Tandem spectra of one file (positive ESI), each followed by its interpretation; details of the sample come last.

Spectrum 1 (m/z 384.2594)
218.0351 30
177.1127 9 C8H17O4+
173.1181 9 C9H17O3+
133.0859 36 C6H13O3+
129.0910 20 C7H13O2+
117.0923 8
89.0602 100 C4H9O2+
87.0445 43 C4H7O2+
85.0654 42 C5H9O+
63.0830 6
52.9384 5
ID: [M+NH4]+ of C17H34O8; best candidate, uncertain: C=CCOCCOCCOCCOCCOCCOCCOCCO. Likely class: Organooxygen compounds. (p = 0.62). tR 343 s.
Candidates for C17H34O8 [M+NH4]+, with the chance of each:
  0.62 C=CCOCCOCCOCCOCCOCCOCCOCCO
  0.07 C=C(C)OCCOCCOCCOCCOCCOCCOCCO
  0.31 something else

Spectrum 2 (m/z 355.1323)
320.0945 8
285.0097 32
268.9788 6
200.0375 16 C8H10NO3S+ (loss of C8H13NO2)
182.0270 98 C8H8NO2S+ (loss of C8H15NO3)
164.0706 10 C9H10NO2+ (loss of C7H13NO3S)
154.0323 25 C7H8NOS+
138.0914 100 C8H12NO+
136.0757 6 C8H10NO+
91.0578 49 C4H11S+
73.0474 28
ID: Best ion formula, uncertain: C16H23N2O5S+. Another ion of the same compound would help confirm this. (p = 0.74). tR 344 s.

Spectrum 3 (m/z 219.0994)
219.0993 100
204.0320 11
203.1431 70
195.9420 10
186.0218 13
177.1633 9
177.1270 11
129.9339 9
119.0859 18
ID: The ion is C11H16NaO3+. Another ion of the same compound would help confirm this. tR 342 s.

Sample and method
Organism or sample type: Synechocystis sp. PCC 6803 substr. GT-T
Acquired on: Q Exactive HF
Run details: extract: solid phase extraction; setting: shaking flask culture; material: culture supernatant
Project: Non-targeted metabolomics with extracts of 20 cyanobacterial strains - contribution to microbeMASST
